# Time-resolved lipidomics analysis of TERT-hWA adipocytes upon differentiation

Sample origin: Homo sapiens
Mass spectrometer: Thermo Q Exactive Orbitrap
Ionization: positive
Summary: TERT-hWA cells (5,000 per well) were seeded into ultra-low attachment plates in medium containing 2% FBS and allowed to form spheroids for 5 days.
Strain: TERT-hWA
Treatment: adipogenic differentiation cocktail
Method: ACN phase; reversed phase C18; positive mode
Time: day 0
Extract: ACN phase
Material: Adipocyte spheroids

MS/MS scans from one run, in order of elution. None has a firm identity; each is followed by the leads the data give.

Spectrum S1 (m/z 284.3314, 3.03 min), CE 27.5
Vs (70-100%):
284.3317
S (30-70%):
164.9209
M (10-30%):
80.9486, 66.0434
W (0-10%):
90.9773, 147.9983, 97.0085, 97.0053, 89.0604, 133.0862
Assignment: No formula scored well. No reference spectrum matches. The spectrum may be mixed.

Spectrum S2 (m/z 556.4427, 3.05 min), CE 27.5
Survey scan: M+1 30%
Vs (70-100%):
89.0604 [C4H9O2+], 133.0862 [C6H13O3+]
S (30-70%):
216.9229, 226.9518
M (10-30%):
57.0707 [C4H9+], 71.0864 [C5H11+], 177.1125 [C8H17O4+], 90.9775, 149.1175 [C7H17O3+], 158.9645
Assignment: [M+NH4]+ of C28H58O9; probably Octaethylene glycol monododecyl ether, CCCCCCCCCCCCOCCOCCOCCOCCOCCOCCOCCOCCO or a near isomer.
Structure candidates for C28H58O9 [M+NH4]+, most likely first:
Octaethylene glycol monododecyl ether, CCCCCCCCCCCCOCCOCCOCCOCCOCCOCCOCCOCCO, p=0.75
other, p=0.25

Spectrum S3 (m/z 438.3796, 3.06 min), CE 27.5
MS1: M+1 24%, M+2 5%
Vs (70-100%):
133.0862, 89.0603
S (30-70%):
239.1492 [C10H23O6+], 66.0327
M (10-30%):
177.1125, 164.9206, 151.0968 [C6H15O4+]
W (0-10%):
90.9773, 149.1174 [C7H17O3+], 85.1018 [C6H13+]
Assignment: Likely formula C23H48O6 ([M+NH4]+, ion C23H52NO6+).
Structure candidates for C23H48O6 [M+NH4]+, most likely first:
2-[2-[2-[2-(2-tridecoxyethoxy)ethoxy]ethoxy]ethoxy]ethanol, CCCCCCCCCCCCCOCCOCCOCCOCCOCCO, p=0.13
CCCCCCCCCCCC(C)OCCOCCOCCOCCOCCO (in silico), p=0.08
CCCCCCCC(CCCCC)OCCOCCOCCOCCOCCO, p=0.03
other, p=0.76

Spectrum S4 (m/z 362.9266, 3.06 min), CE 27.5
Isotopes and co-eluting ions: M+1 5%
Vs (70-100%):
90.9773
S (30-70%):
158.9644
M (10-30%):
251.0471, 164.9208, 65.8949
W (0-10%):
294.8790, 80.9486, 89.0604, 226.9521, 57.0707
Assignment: Probably not a sample metabolite as such: salt cluster ion, C5H5O10Na6+.

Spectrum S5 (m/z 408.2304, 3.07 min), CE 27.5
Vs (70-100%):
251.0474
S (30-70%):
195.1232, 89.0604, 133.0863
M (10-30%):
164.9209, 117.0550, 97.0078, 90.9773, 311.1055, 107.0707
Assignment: Low-mass fragments fit 133.0863 C6H13O3+, 117.0550 C5H9O3+, 107.0707 C4H11O3+, 89.0604 C4H9O2+. Commonly read as 133.0863 (polyethylene glycol unit), 89.0604 (polyethylene glycol unit), though other structures fit. No formula scored well. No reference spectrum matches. The spectrum may be mixed.

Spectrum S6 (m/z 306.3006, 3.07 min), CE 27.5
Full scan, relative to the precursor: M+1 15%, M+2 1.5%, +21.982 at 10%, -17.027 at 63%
Vs (70-100%):
164.9209
S (30-70%):
71.0864 [C5H11+], 57.0708 [C4H9+]
M (10-30%):
107.0708 [C4H11O3+], 85.1019 [C6H13+], 219.1747, 89.0603
W (0-10%):
97.0073, 167.1283, 90.9772
Assignment: Likely formula C17H36O3 ([M+NH4]+, ion C17H40NO3+).
Structure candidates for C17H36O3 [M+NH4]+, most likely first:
2-(2-tridecoxyethoxy)ethanol, CCCCCCCCCCCCCOCCOCCO, p=0.22
2-[2-(11-methyldodecoxy)ethoxy]ethanol, CC(C)CCCCCCCCCCOCCOCCO, p=0.04
other, p=0.74

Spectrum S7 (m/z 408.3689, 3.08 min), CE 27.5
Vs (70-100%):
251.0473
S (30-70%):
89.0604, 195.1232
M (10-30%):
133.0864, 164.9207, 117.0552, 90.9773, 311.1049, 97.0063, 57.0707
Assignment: Tentative composition C22H50NO5+. Some main peaks are unassigned, so the spectrum may be mixed. The spectrum may be mixed.

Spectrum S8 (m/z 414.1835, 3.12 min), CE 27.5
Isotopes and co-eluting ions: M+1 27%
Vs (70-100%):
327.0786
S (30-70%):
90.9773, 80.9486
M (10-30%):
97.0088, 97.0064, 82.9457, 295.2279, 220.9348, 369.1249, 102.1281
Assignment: Low-mass fragments fit 102.1281 C6H16N+. No formula scored well. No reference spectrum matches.

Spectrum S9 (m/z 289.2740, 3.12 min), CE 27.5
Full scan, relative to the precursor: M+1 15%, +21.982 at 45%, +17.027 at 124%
Vs (70-100%):
90.9773
S (30-70%):
57.0708 [C4H9+], 71.0863 [C5H11+], 85.1019 [C6H13+]
M (10-30%):
107.0709 [C4H11O3+], 89.0604, 220.9346
W (0-10%):
97.0088, 99.1175 [C7H15+], 97.0055
Assignment: Likely formula C17H36O3 ([M+H]+, ion C17H37O3+).
Structure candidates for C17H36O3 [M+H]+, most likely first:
2-(2-tridecoxyethoxy)ethanol, CCCCCCCCCCCCCOCCOCCO, p=0.30
2-[2-(11-methyldodecoxy)ethoxy]ethanol, CC(C)CCCCCCCCCCOCCOCCO, p=0.04
other, p=0.66

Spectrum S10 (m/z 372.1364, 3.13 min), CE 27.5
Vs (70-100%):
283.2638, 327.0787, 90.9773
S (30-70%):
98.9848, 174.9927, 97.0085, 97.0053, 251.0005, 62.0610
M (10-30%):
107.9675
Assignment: Precursor loses C2H7N to 327.0787. No formula scored well. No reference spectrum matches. The spectrum may be mixed.

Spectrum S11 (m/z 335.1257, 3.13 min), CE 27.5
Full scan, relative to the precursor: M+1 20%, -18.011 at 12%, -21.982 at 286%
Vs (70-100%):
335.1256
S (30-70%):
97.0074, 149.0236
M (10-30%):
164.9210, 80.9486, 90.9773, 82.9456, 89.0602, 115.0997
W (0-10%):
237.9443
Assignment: Ion formula C19H20NaO4+; adduct and structure open. Another ion of the same compound would help confirm this.

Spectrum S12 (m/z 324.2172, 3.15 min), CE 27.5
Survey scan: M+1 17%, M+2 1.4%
Vs (70-100%):
149.0237 [C8H5O3+]
S (30-70%):
97.0066
M (10-30%):
209.0812 [C11H13O4+], 101.0602 [C5H9O2+], 191.0712, 80.9486, 57.0708 [C4H9+], 123.0122, 171.8512
W (0-10%):
53.9246
Assignment: Likely formula C18H26O4 ([M+NH4]+, ion C18H30NO4+). A better scan would help confirm this.

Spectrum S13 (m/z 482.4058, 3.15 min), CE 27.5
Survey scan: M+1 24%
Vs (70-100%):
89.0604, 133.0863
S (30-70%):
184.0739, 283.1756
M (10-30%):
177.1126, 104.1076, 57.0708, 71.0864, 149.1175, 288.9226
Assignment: Low-mass fragments fit 149.1175 C7H17O3+, 133.0863 C6H13O3+, 104.1076 C5H14NO+, 89.0604 C4H9O2+. Commonly read as 133.0863 (polyethylene glycol unit), 104.1076 (choline), 89.0604 (polyethylene glycol unit), though other structures fit. No formula scored well. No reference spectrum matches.

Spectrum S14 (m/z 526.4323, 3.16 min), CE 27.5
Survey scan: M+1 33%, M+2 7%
Vs (70-100%):
133.0863, 89.0604
S (30-70%):
66.0680
M (10-30%):
177.1125, 97.0066, 149.1177 [C7H17O3+], 327.2018 [C14H31O8+], 66.0661
W (0-10%):
128.9539, 57.0708 [C4H9+]
Assignment: Likely formula C27H56O8 ([M+NH4]+, ion C27H60NO8+).
Structure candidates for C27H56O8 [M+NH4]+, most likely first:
CCCCCCCCCCCCCOCCOCCOCCOCCOCCOCCOCCO, p=0.27
CC(C)CCCCCCCCCCOCCOCCOCCOCCOCCOCCOCCO, p=0.07
CCCCCCCCCCCC(C)OCCOCCOCCOCCOCCOCCOCCO (in silico), p=0.04
other, p=0.62

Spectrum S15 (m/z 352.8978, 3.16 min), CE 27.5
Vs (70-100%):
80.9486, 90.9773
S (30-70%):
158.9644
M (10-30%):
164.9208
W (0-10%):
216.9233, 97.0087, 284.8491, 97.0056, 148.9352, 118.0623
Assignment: Reads as inorganic or metal-containing ion.
